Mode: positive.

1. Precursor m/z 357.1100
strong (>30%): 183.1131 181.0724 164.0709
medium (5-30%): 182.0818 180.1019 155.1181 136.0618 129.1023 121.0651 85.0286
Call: Small ions: 155.1181 C8H15N2O+, 121.0651 C8H9O+, 85.0286 C4H5O2+. No formula scored well. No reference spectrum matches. Eluted at 41 s.

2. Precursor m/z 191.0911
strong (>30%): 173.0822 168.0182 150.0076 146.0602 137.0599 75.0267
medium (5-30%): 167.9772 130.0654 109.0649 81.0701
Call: Ion formula C8H15O5+; adduct and structure open. Another ion of the same compound would help confirm this. Some main peaks are unassigned, so the spectrum may be mixed. Eluted at 49 s.

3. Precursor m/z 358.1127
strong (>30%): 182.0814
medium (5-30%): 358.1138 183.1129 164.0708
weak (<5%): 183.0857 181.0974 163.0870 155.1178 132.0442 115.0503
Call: Mass differences fit C6H8O6 to 182.0814. No formula scored well. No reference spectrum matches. Eluted at 61 s.

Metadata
Species: Homo sapiens
MS platform: Q Exactive
Clinical group: healthy
Extract: methanol
Material: urine
Method: C18 positive ESI, Q Exactive
Dataset: Amerindians UrbanizationGradient
Keywords: feces, urine, skin, urban
